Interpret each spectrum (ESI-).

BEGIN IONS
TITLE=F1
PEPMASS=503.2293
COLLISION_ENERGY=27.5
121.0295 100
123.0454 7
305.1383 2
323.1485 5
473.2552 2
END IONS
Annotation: Tentative composition C27H35O9-.
Peak assignments: 123.0454 C7H7O2- | 121.0295 C7H5O2-

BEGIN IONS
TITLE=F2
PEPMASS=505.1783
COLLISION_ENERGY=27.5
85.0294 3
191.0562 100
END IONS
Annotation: Tentative composition C18H33O16-.
Peak assignments: 191.0562 C7H11O6-

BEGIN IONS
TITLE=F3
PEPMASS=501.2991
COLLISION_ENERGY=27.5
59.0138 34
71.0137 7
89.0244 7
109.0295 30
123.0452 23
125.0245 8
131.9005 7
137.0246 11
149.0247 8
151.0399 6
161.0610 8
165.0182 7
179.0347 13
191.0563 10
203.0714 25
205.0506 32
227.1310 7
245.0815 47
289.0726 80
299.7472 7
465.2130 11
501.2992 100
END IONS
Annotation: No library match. No formula scored well. Low-mass fragments fit 151.0399 C8H7O3-, 125.0245 C6H5O3-, 123.0452 C7H7O2-, 109.0295 C6H5O2-, 89.0244 C3H5O3-, 71.0137 C3H3O2-, 59.0138 C2H3O2-.

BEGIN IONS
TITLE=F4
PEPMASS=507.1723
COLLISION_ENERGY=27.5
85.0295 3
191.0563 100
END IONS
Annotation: Tentative composition C21H31O14-.
Peak assignments: 191.0563 C7H11O6-

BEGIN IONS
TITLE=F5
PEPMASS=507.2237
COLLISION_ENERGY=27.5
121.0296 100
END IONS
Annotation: Ion C26H35O10-, likely [M-H]- of C26H36O10; structure open. Likely class: Prenol lipids.
Peak assignments: 121.0296 C7H5O2-

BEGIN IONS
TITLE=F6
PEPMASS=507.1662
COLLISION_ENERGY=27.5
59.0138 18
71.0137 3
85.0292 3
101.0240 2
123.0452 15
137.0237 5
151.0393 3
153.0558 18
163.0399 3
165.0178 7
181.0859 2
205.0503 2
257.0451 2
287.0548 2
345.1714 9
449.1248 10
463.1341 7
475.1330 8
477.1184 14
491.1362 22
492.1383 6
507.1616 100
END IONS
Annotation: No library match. Tentative formulas, best first: C28H27O9- (score 0.84, explains 70%). If right, neutral C28H28O9, [M-H]-. If C28H27O9-: fragment formulas: 491.1362 C27H23O9-, 477.1184 C26H21O9-, 449.1248 C25H21O8-, 257.0451 C14H9O5-, 205.0503 C11H9O4-, 163.0399 C9H7O3-, 153.0558 C8H9O3-, 151.0393 C8H7O3-, 137.0237 C7H5O3-, 123.0452 C7H7O2-, 101.0240 C4H5O3-, 85.0292 C4H5O2-, 71.0137 C3H3O2-, 59.0138 C2H3O2-.

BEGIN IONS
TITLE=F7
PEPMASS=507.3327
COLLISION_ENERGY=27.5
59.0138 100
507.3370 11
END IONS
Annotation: Tentative composition C29H47O7-.
Peak assignments: 507.3370 C29H47O7- (precursor) | 59.0138 C2H3O2-

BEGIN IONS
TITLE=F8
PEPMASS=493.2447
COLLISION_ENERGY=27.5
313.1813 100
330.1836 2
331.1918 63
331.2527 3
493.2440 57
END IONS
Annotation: Ion C26H37O9-, likely [M-H]- of C26H38O9; structure open.
Peak assignments: 493.2440 C26H37O9- (precursor) | 331.1918 C20H27O4- (loss of C6H10O5) | 313.1813 C20H25O3- (loss of C6H12O6)

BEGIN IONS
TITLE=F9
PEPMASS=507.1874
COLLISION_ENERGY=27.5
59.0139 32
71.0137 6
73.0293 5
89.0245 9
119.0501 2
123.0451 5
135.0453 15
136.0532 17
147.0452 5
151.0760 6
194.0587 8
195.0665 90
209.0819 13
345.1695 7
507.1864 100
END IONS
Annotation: Ion C25H31O11-, likely [M-H]- of C25H32O11; structure open.
Peak assignments: 507.1864 C25H31O11- (precursor) | 209.0819 C11H13O4- | 195.0665 C10H11O4- | 151.0760 C9H11O2- | 147.0452 C9H7O2- | 136.0532 C8H8O2-• | 135.0453 C8H7O2- | 123.0451 C7H7O2- | 89.0245 C3H5O3- | 73.0293 C3H5O2- | 71.0137 C3H3O2- | 59.0139 C2H3O2-

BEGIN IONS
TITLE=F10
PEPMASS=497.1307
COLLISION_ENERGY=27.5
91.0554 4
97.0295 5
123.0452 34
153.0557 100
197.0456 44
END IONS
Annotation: Tentative composition C22H25O13-.
Peak assignments: 197.0456 C9H9O5- | 153.0557 C8H9O3- | 123.0452 C7H7O2- | 97.0295 C5H5O2-

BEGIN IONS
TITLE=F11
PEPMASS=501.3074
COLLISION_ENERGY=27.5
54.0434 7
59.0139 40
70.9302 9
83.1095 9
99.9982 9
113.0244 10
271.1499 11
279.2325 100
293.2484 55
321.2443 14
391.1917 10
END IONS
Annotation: Tentative composition C26H45O9-.
Peak assignments: 321.2443 C20H33O3- (loss of C6H12O6) | 293.2484 C19H33O2- | 279.2325 C18H31O2- | 271.1499 C21H19- | 113.0244 C5H5O3- | 59.0139 C2H3O2-

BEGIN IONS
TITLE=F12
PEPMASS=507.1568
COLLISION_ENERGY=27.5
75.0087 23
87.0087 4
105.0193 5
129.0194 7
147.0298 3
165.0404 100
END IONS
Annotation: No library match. Tentative formulas, best first: C30H23N2O6- (score 0.18, explains 100%); C28H28O7P- (score 0.11, explains 100%). Low-mass fragments fit 129.0194 C5H5O4-, 105.0193 C3H5O4-, 75.0087 C2H3O3-.

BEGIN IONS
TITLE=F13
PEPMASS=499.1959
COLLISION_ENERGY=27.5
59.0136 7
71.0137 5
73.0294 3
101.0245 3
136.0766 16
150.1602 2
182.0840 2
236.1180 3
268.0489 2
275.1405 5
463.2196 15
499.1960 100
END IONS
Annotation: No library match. No formula scored well. Losses from the precursor: HCl to 463.2196. Low-mass fragments fit 136.0766 C8H10NO-, 101.0245 C4H5O3-, 73.0294 C3H5O2-, 71.0137 C3H3O2-, 59.0136 C2H3O2-.

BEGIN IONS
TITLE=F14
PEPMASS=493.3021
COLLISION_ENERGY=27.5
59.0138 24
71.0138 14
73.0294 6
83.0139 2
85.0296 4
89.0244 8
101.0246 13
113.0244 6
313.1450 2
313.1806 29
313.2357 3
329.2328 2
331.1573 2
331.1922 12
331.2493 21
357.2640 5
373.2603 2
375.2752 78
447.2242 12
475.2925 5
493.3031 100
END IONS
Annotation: Tentative composition C24H45O10-.
Peak assignments: 493.3031 C24H45O10- (precursor) | 475.2925 C24H43O9- (loss of H2O) | 375.2752 C20H39O6- (loss of C4H6O4) | 357.2640 C20H37O5- (loss of C4H8O5) | 331.2493 C18H35O5- (loss of C6H10O5) | 113.0244 C5H5O3- | 101.0246 C4H5O3- | 89.0244 C3H5O3- | 85.0296 C4H5O2- | 73.0294 C3H5O2- | 71.0138 C3H3O2- | 59.0138 C2H3O2-

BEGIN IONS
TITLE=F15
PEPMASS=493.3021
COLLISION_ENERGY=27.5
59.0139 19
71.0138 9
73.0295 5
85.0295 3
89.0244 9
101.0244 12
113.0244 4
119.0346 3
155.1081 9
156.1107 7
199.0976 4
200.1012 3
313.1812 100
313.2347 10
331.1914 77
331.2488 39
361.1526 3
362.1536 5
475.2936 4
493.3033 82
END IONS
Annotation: Tentative composition C24H45O10-.

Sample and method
Species named by the depositors: Taxus wallichiana var. chinensis
Acquired on: Q Exactive
Dataset: Reference metabolome of Taxus wallichiana var. chinensis, several tissues, redundant spectra removed
